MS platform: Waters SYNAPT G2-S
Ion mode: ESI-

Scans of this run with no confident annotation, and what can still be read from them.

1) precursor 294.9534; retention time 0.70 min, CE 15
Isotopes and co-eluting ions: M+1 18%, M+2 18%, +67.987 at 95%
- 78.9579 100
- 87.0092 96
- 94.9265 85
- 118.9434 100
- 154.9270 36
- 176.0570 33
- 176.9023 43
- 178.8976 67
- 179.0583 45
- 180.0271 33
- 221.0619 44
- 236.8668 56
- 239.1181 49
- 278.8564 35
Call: Formula: undetermined. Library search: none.

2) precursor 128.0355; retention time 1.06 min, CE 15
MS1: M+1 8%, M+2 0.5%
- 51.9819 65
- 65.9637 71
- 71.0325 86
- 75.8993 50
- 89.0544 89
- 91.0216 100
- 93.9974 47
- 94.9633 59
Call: Best ion formula, uncertain: C5H6NO3-. Some main peaks are unassigned, so the spectrum may be mixed.

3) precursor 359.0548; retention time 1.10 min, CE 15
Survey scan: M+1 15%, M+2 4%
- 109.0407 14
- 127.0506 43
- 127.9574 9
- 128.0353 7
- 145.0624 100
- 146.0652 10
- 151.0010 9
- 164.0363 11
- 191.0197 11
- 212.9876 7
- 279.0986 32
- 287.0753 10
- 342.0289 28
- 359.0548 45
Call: Best ion formula, uncertain: C13H15N2O8S-.
Possible structures for C13H16N2O8S [M-H]- (probability): NC(=O)CCC(NC(=O)Cc1ccc(OS(=O)(=O)O)cc1)C(=O)O (in silico) (8%); NC(=O)CCC(NC(=O)Cc1cccc(OS(=O)(=O)O)c1)C(=O)O (in silico) (3%); none of these (89%)
Fragment ions: 109.0407 C5H5N2O-; 127.0506 C5H7N2O2-; 128.0353 C5H6NO3-; 145.0624 C5H9N2O3-; 151.0010 C2H3N2O6-; 164.0363 C8H6NO3-; 191.0197 C6H7O7-; 212.9876 C8H5O5S-; 279.0986 C13H15N2O5- (loss of SO3); 287.0753 C12H15O8- (loss of CN2S); 342.0289 C13H12NO8S- (loss of NH3); 359.0548 C13H15N2O8S- precursor

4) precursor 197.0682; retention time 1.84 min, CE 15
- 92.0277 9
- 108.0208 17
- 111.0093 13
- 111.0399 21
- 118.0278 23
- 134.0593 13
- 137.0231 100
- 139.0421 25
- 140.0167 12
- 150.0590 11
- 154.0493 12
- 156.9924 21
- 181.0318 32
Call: Ion C7H9N4O3-, likely [M-H]- of C7H10N4O3; structure open. This scan alone may not settle the call.
Possible structures for C7H10N4O3 [M-H]- (probability): CN(C=O)c1c(N)[nH]c(=O)n(C)c1=O (5%); CNc1[nH]c(=O)[nH]c(=O)c1N(C)C=O (5%); 6-Amino-5-(N-methylformylamino)-1-methyluracil, CN(C=O)c1c(N)n(C)c(=O)[nH]c1=O (4%); 6-Amino-5-formamido-1,3-dimethyluracil, Cn1c(N)c(NC=O)c(=O)n(C)c1=O (3%); none of these (83%)
Fragment ions: 108.0208 C4H2N3O- (loss of C3H7NO2); 111.0093 C5H3O3- (loss of C2H6N4)

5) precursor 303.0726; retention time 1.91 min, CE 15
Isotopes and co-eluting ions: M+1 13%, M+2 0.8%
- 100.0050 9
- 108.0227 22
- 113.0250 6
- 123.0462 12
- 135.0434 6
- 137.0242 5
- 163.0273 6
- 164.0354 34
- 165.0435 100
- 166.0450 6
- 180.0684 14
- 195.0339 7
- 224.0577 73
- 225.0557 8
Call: Best ion formula, uncertain: C12H15O9-. This scan alone may not settle the call. Some main peaks are unassigned, so the spectrum may be mixed.

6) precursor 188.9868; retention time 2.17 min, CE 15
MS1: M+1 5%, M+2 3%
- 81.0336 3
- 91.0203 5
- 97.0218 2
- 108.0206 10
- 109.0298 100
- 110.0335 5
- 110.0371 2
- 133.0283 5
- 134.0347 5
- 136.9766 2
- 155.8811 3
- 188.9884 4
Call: Ion C6H5O5S-, likely [M-H]- of C6H6O5S; structure open.
Possible structures for C6H6O5S [M-H]- (probability): Quinol sulfate, O=S(=O)(O)Oc1ccc(O)cc1 (19%); Dobesilic acid, O=S(=O)(O)c1cc(O)ccc1O (9%); resorcinol sulfate, O=S(=O)(O)Oc1cccc(O)c1 (6%); none of these (66%)
Fragment ions: 109.0298 C6H5O2- (loss of SO3); 188.9884 C6H5O5S- precursor

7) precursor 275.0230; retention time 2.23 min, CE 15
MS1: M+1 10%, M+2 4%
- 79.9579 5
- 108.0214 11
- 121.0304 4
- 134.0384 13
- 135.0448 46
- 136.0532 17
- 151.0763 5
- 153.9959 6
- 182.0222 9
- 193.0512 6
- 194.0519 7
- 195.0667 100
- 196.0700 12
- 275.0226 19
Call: [M-H]- of C10H12O7S; a weak lead is Dihydro-ferulic acid sulfate, COc1cc(CCC(=O)O)ccc1OS(=O)(=O)O or something close to it. Likely class: Phenylpropanoic acids.
Possible structures for C10H12O7S [M-H]- (probability): Dihydro-ferulic acid sulfate, COc1cc(CCC(=O)O)ccc1OS(=O)(=O)O (23%); COc1ccc(CCC(=O)O)cc1OS(=O)(=O)O (9%); none of these (68%)
Fragment ions: 121.0304 C7H5O2-; 135.0448 C8H7O2-; 151.0763 C9H11O2-; 193.0512 C10H9O4- (loss of H2O3S); 195.0667 C10H11O4- (loss of SO3); 275.0226 C10H11O7S- precursor

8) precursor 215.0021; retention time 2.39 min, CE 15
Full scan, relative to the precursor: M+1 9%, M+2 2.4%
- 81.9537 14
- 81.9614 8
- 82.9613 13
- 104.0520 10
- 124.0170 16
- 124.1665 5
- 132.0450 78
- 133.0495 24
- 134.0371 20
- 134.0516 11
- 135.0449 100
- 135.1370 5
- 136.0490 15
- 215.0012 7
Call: Best ion formula, uncertain: C8H7O5S-.
